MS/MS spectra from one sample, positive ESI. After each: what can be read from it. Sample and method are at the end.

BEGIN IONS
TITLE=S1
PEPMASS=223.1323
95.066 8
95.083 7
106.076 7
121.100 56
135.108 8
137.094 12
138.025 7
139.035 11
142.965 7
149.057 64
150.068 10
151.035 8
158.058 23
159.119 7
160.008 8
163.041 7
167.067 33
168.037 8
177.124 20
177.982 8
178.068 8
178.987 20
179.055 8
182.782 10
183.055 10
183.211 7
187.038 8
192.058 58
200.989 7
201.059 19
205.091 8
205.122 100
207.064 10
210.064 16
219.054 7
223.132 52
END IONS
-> Ion formula probably C13H19O3+. Much of the strong signal is not assigned to this ion. It comes off at 2.9 min.

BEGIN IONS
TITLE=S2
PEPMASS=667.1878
109.029 6 C6H5O2+
121.104 6
145.051 10
147.045 6 C9H7O2+
147.063 11
153.018 19 C7H5O4+
154.022 10
167.068 13
171.029 6 C7H7O5+
173.059 6 C11H9O2+
177.051 7
190.060 12
205.084 16 C12H13O3+
206.088 6
207.065 7 C11H11O4+
217.084 11 C13H13O3+
223.131 6
235.097 18 C13H15O4+
247.096 6 C14H15O4+
263.141 6 C19H19O+
265.105 29 C14H17O5+
271.060 10 C15H11O5+
273.073 100 C15H13O5+
274.080 12
275.066 6
277.136 6
315.084 9 C17H15O6+
330.110 11
337.107 11 C20H17O5+
344.175 6
349.138 7
401.156 18 C22H25O7+
402.164 7
419.137 7 C14H27O14+
501.218 7
521.125 7 C24H25O13+
END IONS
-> Tentatively 6''-O-Malonylnaringin, CC1OC(OC2C(Oc3cc(O)c4c(c3)OC(c3ccc(O)cc3)CC4=O)OC(COC(=O)CC(=O)O)C(O)C2O)C(O)C(O)C1O or a related isomer (C30H34O17, [M+H]+). It comes off at 2.9 min.
Chance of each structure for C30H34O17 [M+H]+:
6''-O-Malonylnaringin, CC1OC(OC2C(Oc3cc(O)c4c(c3)OC(c3ccc(O)cc3)CC4=O)OC(COC(=O)CC(=O)O)C(O)C2O)C(O)C(O)C1O 0.17
CC1OC(Oc2ccc(C3CC(=O)c4c(O)cc(OC5OC(COC(=O)CC(=O)O)C(O)C(O)C5O)cc4O3)cc2)C(O)C(O)C1O (in silico) 0.03
not listed 0.80

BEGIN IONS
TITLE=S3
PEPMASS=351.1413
127.000 17 C3H4NaO4+
247.130 43
248.133 7
261.062 3
265.140 12 C13H22NaO4+ loss of C3H2O3
266.145 2
349.141 2
351.141 100 C16H24NaO7+ precursor
END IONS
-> Likely formula C16H24O7 ([M+Na]+, ion C16H24NaO7+). It comes off at 2.6 min.

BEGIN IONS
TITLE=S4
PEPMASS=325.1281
91.054 7 C7H7+
93.070 4 C7H9+
107.085 9 C8H11+
109.063 4
119.047 5
119.092 3
121.063 10
123.082 11
131.085 7 C10H11+
133.101 20 C10H13+
134.108 4
137.060 8 C8H9O2+
138.105 6
147.043 23 C9H7O2+
151.112 3
157.100 14 C12H13+
159.118 4
161.059 3
161.095 18 C11H13O+
165.053 52
166.057 5
175.112 73 C12H15O+
176.113 5
177.122 6
179.105 84 C11H15O2+
180.111 11
193.121 6 C12H17O2+
203.107 64 C13H15O2+
204.110 5
221.116 100 C13H17O3+
222.119 11
223.121 3
271.096 8 C16H15O4+ loss of 3 H2O
297.115 6
325.129 28 C16H21O7+ precursor
END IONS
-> Likely formula C16H20O7 ([M+H]+, ion C16H21O7+). It comes off at 2.8 min.

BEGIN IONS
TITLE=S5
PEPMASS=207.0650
91.054 14 C7H7+
119.048 36 C8H7O+ loss of C3H4O3
121.028 2
129.031 3
130.028 4
132.021 6
135.048 7
144.021 4
147.010 2
147.042 32
147.074 2
148.048 5
149.020 3
151.068 2
157.037 6
161.013 3
164.047 3
165.050 3
173.028 2
174.981 4
175.040 68 C10H7O3+ loss of CH4O
176.021 2
176.042 7
179.071 6 C10H11O3+ loss of CO
180.069 3
183.061 3
184.178 3
184.968 3
191.054 3
194.051 4
207.065 100 C11H11O4+ precursor
END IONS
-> [M+H-H2O]+ of C11H12O5; best candidate, uncertain: Sinapic acid, COc1cc(C=CC(=O)O)cc(OC)c1O. This scan alone may not settle the call. It comes off at 2.8 min.
Chance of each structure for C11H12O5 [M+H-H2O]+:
Sinapic acid, COc1cc(C=CC(=O)O)cc(OC)c1O 0.61
not listed 0.39

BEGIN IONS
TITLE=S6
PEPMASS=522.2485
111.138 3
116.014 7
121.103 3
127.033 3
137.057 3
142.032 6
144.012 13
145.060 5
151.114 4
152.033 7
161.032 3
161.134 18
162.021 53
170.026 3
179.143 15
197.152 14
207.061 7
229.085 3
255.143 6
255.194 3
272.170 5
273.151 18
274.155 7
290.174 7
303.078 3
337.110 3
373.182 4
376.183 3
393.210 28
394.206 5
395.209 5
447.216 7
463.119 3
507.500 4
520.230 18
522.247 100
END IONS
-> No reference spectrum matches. Ranked ion formulas (unconfirmed): C25H41NNaO7S+ 0.12. Losses from the precursor: C2H5NO2 to 447.216. It comes off at 2.9 min.

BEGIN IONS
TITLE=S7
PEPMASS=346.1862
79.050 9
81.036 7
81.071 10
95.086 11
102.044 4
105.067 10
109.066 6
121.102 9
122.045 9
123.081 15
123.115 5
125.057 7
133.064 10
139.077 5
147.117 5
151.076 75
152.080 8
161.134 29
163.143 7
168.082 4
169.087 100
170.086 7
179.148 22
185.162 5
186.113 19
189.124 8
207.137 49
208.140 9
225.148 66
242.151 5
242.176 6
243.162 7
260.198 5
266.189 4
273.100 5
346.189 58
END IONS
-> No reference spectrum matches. No confident formula. Low-mass fragments fit 123.081 C8H11O+, 121.102 C9H13+, 95.086 C7H11+, 81.071 C6H9+. It comes off at 2.6 min.

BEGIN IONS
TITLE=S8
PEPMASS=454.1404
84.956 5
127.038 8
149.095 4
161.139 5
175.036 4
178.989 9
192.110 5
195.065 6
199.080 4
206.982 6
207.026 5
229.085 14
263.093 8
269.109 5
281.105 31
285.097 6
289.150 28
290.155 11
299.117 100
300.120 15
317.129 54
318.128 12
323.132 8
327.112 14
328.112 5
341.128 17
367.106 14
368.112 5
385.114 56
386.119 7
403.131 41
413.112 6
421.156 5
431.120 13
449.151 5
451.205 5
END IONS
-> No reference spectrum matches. Ranked ion formulas (unconfirmed): C17H28NO11S+ 0.09. Low-mass fragments fit 161.139 C6H17N4O+. It comes off at 2.6 min.

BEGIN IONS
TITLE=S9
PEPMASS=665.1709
177.054 5 C10H9O3+
271.060 100 C15H11O5+
272.063 15
273.075 5 C15H13O5+
337.108 5 C20H17O5+
665.171 25 C30H33O17+ precursor
END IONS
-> Ion formula probably C30H33O17+. It comes off at 3.0 min.
Chance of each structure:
COC(=O)CC(=O)OCC1OC(Oc2cc3c(O)cc(O)cc3[o+]c2-c2ccc(O)cc2)C(OC2OCC(O)C(O)C2O)C(O)C1O as [M]+ 0.08
Apigenin 7-(6''-malonylneohesperidoside), CC1OC(OC2C(Oc3cc(O)c4c(=O)cc(-c5ccc(O)cc5)oc4c3)OC(COC(=O)CC(=O)O)C(O)C2O)C(O)C(O)C1O as [M+H]+ 0.06
not listed 0.86

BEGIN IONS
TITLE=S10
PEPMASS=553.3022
86.095 27 C5H12N+
120.081 8 C8H10N+
131.052 9
137.027 7
141.101 8 C7H13N2O+
146.059 14 C9H8NO+
162.055 10 C9H8NO2+
164.071 17 C9H10NO2+
177.062 8 C4H9N4O4+
188.071 6 C11H10NO2+
188.141 26
232.158 10
233.167 8
259.147 23 C20H19+
267.203 6 C10H27N4O4+
271.124 7 C19H15N2+
275.135 11 C10H19N4O5+
282.110 8
283.117 10
305.157 7
321.139 10
380.166 16
383.195 9
431.805 7
436.129 6
440.218 9
468.205 44
469.210 13
470.128 6
525.181 6
536.272 7 C30H38N3O6+ loss of NH3
537.278 17
550.125 17
551.128 9
551.167 14
553.301 100 C30H41N4O6+ precursor
END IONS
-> The ion is C30H41N4O6+. This scan alone may not settle the call. It comes off at 2.8 min.

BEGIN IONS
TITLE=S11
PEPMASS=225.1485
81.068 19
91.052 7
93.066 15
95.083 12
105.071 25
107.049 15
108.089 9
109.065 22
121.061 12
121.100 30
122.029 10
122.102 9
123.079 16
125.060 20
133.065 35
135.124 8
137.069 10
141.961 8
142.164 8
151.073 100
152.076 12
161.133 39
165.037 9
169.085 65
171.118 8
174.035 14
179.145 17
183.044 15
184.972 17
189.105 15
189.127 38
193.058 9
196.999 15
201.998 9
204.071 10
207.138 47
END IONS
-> The ion is C13H21O3+. This scan alone may not settle the call. It comes off at 2.6 min.

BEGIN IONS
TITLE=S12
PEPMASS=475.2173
85.029 12 C4H5O2+
105.020 10
109.102 12 C8H13+
122.105 12
133.098 16
137.096 10 C9H13O+
145.053 23
147.037 13
147.119 43
153.088 21
163.145 10
165.127 23 C11H17O+
165.991 10
173.134 16
175.040 14 C10H7O3+
177.056 13
191.144 60 C13H19O+
207.065 56 C11H11O4+
207.140 27
209.154 100 C13H21O2+
210.157 40
211.162 11
213.179 10
225.083 12
225.149 30 C13H21O3+
227.164 76 C13H23O3+
228.168 35
229.084 29 C14H13O3+
230.093 10
231.046 16
249.062 21 C9H13O8+
251.072 19 C16H11O3+
263.014 10
302.035 10
317.062 23
473.200 13
END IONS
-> Ion formula probably C22H35O11+. It comes off at 2.8 min.

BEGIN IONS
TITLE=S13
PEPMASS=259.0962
137.057 2
143.002 3
147.125 2
149.060 2 C9H9O2+
159.080 1 C11H11O+
161.060 5 C10H9O2+ loss of C5H6O2
171.080 4 C12H11O+ loss of C3H4O3
173.003 2
177.030 1
177.056 3 C10H9O3+ loss of C5H6O
178.054 1
187.040 3 C11H7O3+ loss of C4H8O
189.056 3 C11H9O3+ loss of C4H6O
192.044 1
197.106 3
199.072 3
201.057 3
203.031 2
203.069 3 C12H11O3+ loss of C3H4O
205.049 8 C11H9O4+ loss of C4H6
213.053 2 C13H9O3+ loss of C2H6O
214.053 2
215.062 2
217.046 4
222.091 2
226.056 2
227.072 9 C14H11O3+ loss of CH4O
228.078 2
229.049 23 C13H9O4+ loss of C2H6
231.070 3
241.081 3
243.064 2 C14H11O4+ loss of CH4
244.072 6
250.058 4
252.978 2
259.096 100 C15H15O4+ precursor
END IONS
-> Likely formula C15H14O4 ([M+H]+, ion C15H15O4+). It comes off at 2.8 min.
Chance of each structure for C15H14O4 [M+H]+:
Xanthoxyletin, COc1c2c(cc3oc(=O)ccc13)OC(C)(C)C=C2 0.24
5-Methoxyseselin, COc1cc2c(c3oc(=O)ccc13)C=CC(C)(C)O2 0.07
not listed 0.69

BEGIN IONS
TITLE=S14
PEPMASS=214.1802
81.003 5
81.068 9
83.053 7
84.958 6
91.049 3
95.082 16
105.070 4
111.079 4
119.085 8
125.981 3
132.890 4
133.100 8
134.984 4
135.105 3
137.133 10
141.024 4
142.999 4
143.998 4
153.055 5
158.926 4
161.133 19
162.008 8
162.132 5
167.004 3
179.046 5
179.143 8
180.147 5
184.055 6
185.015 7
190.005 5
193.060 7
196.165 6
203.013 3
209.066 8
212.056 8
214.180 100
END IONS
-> The ion is C12H24NO2+. It comes off at 2.8 min.

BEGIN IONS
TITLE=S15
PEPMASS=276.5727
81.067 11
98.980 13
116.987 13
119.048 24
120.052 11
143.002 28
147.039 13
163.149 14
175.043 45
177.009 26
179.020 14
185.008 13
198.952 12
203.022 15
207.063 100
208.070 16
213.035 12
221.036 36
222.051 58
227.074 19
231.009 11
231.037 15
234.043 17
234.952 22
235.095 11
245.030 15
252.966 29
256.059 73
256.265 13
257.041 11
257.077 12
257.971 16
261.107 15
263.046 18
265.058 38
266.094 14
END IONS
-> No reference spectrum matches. No confident formula. It comes off at 2.8 min.

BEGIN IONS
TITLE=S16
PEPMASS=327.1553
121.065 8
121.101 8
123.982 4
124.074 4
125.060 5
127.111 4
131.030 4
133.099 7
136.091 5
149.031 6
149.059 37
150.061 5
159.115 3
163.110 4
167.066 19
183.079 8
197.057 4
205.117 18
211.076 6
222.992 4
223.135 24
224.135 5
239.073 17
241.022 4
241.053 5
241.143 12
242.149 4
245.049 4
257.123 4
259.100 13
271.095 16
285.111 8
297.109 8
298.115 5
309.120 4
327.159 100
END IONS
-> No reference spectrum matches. No confident formula. Losses from the precursor: C8H13NO5 to 124.074. Low-mass fragments fit 121.101 C9H13+. It comes off at 2.9 min.

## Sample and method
Sample origin: Citrus sinensis
Acquired on: maXis 4G
Preparation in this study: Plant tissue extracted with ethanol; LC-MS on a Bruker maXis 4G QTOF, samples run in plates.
Sample metadata: hlb disease rating: 2.5; strain: Ruby Red; genotype: rootstock: 897 (Cleo x Flying Dragon Trifoliate); health: Survivor; material: Leaf
Data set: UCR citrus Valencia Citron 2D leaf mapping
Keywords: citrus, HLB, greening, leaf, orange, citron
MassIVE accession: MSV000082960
